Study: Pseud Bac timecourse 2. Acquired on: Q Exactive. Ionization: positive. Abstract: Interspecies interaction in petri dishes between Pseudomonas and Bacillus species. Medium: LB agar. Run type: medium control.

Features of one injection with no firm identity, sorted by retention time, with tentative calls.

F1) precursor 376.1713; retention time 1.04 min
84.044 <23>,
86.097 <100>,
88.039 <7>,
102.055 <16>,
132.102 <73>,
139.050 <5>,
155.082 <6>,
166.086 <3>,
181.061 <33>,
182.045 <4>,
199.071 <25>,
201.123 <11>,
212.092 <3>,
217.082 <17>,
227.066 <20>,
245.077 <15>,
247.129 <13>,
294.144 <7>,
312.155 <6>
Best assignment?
Losses from the precursor: C5H7NO3 to 247.129. Peaks explained: 181.061 C8H9N2O3+, 132.102 C6H14NO2+, 86.097 C5H12N+. Tentatively Glu-Asp-Ile, CCC(C)C(NC(=O)C(CC(=O)O)NC(=O)C(N)CCC(=O)O)C(=O)O or a related isomer (C15H25N3O8, [M+H]+). Class: Polypeptides. Estimated probability 0.52.
Ranked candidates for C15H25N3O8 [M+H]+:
- Glu-Asp-Ile, CCC(C)C(NC(=O)C(CC(=O)O)NC(=O)C(N)CCC(=O)O)C(=O)O (0.28)
- Glu-Asp-Leu, CC(C)CC(NC(=O)C(CC(=O)O)NC(=O)C(N)CCC(=O)O)C(=O)O (0.05)
- not listed (0.67)

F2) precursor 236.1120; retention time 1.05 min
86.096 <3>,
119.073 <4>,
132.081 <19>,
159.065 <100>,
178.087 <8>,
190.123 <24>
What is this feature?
Likely triacetin, CC(=O)OCC(COC(C)=O)OC(C)=O (C9H14O6, [M+NH4]+). A better scan would help confirm this. Estimated probability 0.73.
Ranked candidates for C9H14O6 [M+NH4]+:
- triacetin, CC(=O)OCC(COC(C)=O)OC(C)=O (0.73)
- not listed (0.27)

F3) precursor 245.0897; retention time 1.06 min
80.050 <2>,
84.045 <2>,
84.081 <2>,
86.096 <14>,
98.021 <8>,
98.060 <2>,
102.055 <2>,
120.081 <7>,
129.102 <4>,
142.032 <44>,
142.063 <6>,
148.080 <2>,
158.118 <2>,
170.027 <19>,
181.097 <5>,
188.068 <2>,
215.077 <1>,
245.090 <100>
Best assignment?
The ion is C11H14N2NaO3+. This ion alone may not settle the call.

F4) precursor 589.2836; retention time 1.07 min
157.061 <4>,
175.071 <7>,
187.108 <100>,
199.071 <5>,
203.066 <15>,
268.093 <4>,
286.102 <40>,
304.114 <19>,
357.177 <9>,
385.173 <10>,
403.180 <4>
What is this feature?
Best ion formula, uncertain: C24H41N6O11+. A better scan would help confirm this. Estimated probability 0.67.

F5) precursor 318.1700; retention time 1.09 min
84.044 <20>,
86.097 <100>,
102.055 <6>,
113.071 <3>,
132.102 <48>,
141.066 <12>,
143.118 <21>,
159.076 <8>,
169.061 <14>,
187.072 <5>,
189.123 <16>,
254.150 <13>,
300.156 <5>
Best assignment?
Fragments with one fitting formula: 141.066 C6H9N2O2+, 102.055 C4H8NO2+, 86.097 C5H12N+, 84.044 C4H6NO+. Commonly read as 86.097 (leucine or isoleucine immonium), 84.044 (glutamate or glutamine fragment), though other structures fit.

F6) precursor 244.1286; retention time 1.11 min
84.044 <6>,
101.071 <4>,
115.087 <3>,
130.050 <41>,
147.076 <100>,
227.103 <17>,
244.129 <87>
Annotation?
Losses from the precursor: NH3 to 227.103. Fragment formulas: 147.076 C5H11N2O3+, 130.050 C5H8NO3+. [M+H]+ of C10H17N3O4; probably Pro-Gln, NC(=O)CCC(NC(=O)C1CCCN1)C(=O)O or a near isomer. Class: Carboxylic acids and derivatives. Estimated probability 0.84.
Ranked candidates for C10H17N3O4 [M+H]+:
- Pro-Gln, NC(=O)CCC(NC(=O)C1CCCN1)C(=O)O (0.84)
- not listed (0.16)

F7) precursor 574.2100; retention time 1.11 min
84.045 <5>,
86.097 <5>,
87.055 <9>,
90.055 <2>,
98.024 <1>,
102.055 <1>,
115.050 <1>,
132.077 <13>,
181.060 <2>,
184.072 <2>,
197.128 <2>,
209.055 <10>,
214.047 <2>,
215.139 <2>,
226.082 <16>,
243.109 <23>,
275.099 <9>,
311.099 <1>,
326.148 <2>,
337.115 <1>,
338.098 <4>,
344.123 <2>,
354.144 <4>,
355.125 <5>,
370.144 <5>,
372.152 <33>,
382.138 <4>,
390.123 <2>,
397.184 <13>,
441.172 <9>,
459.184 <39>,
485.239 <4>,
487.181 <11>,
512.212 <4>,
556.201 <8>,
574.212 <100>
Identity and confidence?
Losses from the precursor: H2O to 556.201. Fragments with one fitting formula: 87.055 C3H7N2O+, 86.097 C5H12N+, 84.045 C4H6NO+. Tentative formulas, best first: C20H36N3O16+, score 0.49; C21H32N7O12+, score 0.31.

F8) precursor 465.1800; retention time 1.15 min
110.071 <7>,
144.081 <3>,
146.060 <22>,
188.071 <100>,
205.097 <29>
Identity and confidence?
Main product ions: 205.097 C11H13N2O2+, 188.071 C11H10NO2+, 146.060 C9H8NO+, 110.071 C5H8N3+. Best ion formula, uncertain: C21H29N4O6S+. Estimated probability 0.61.
Ranked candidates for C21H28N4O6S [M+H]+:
- CSCCC(NC(=O)C(N)CCC(=O)O)C(=O)NC(Cc1c[nH]c2ccccc12)C(=O)O (0.15)
- CSCCC(N)C(=O)NC(CCC(=O)O)C(=O)NC(Cc1c[nH]c2ccccc12)C(=O)O (0.10)
- not listed (0.75)

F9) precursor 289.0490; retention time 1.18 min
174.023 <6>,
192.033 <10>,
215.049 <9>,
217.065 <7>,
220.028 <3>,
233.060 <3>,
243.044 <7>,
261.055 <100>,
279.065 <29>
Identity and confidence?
Losses from the precursor: CO to 261.055. Tentative formulas, best first: C10H13N2O6S+, score 0.68; C13H10ClN4O2+, score 0.23. If right, neutral C10H12N2O6S, [M+H]+. If C10H13N2O6S+: fragment formulas: 261.055 C9H13N2O5S+, 217.065 C8H13N2O3S+, 215.049 C8H11N2O3S+, 192.033 C6H10NO4S+.

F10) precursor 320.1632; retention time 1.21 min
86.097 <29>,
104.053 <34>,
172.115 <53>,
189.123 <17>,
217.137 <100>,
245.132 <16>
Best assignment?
Losses from the precursor: C2H5NO2 to 245.132. Fragment formulas: 217.137 C10H21N2OS+, 172.115 C9H18NS+. Tentatively Met-Leu-Gly, CSCCC(N)C(=O)NC(CC(C)C)C(=O)NCC(=O)O or a related isomer (C13H25N3O4S, [M+H]+). Class: Carboxylic acids and derivatives. Estimated probability 0.51.
Ranked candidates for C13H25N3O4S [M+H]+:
- Met-Leu-Gly, CSCCC(N)C(=O)NC(CC(C)C)C(=O)NCC(=O)O (0.19)
- Met-Ile-Gly, CCC(C)C(NC(=O)C(N)CCSC)C(=O)NCC(=O)O (0.11)
- not listed (0.70)

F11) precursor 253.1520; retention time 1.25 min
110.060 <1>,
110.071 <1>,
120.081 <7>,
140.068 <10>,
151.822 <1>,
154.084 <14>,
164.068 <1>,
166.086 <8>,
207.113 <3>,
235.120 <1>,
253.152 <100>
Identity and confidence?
[M+Na]+ of C11H22N2O3; probably H-Ile-Val-OH, CCC(C)C(N)C(=O)NC(C(=O)O)C(C)C or a near isomer. Class: Carboxylic acids and derivatives. This ion alone may not settle the call. Estimated probability 0.75.

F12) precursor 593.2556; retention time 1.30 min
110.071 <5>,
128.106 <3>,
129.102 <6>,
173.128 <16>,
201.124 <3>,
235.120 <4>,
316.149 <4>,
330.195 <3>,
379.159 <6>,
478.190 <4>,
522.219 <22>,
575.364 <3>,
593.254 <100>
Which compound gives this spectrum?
C24H38N6NaO10+; most likely C24H38N6O10 as [M+Na]+. No structure assigned. This ion alone may not settle the call. Estimated probability 0.77.

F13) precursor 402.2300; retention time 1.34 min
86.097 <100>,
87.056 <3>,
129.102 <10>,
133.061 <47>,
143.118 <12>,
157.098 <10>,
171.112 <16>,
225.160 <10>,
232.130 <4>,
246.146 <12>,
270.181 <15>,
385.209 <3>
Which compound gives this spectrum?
Fragments with one fitting formula: 143.118 C7H15N2O+, 129.102 C6H13N2O+, 86.097 C5H12N+. Commonly read as 86.097 (leucine or isoleucine immonium), though other structures fit.

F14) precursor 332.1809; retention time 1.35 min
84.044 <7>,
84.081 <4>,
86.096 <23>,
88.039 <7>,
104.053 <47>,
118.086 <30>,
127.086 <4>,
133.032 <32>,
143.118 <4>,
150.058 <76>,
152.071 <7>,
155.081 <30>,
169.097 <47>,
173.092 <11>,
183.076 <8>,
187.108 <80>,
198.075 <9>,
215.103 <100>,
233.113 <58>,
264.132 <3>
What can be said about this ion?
Fragments with one fitting formula: 152.071 C8H10NO2+, 118.086 C5H12NO2+, 88.039 C3H6NO2+, 86.096 C5H12N+, 84.044 C4H6NO+. Commonly read as 86.096 (leucine or isoleucine immonium), though other structures fit.

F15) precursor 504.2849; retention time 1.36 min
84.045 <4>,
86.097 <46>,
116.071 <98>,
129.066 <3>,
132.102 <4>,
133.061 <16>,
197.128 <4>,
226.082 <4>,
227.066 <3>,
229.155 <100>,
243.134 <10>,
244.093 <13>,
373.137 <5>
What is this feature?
Fragments with one fitting formula: 116.071 C5H10NO2+, 86.097 C5H12N+. Commonly read as 86.097 (leucine or isoleucine immonium), though other structures fit.

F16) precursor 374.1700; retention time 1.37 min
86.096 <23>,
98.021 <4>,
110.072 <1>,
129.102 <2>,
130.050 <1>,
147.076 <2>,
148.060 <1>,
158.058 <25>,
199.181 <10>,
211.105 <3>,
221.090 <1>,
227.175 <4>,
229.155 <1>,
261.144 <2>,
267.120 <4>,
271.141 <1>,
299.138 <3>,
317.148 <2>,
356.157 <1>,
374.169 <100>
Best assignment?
Losses from the precursor: C2H5NO2 to 299.138. Assigned ions: 158.058 C8H9NNaO+, 86.096 C5H12N+. Tentatively Tyr-Leu-Gly, CC(C)CC(NC(=O)C(N)Cc1ccc(O)cc1)C(=O)NCC(=O)O or a related isomer (C17H25N3O5, [M+Na]+). Estimated probability 0.50.
Ranked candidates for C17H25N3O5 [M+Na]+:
- Tyr-Leu-Gly, CC(C)CC(NC(=O)C(N)Cc1ccc(O)cc1)C(=O)NCC(=O)O (0.10)
- not listed (0.90)
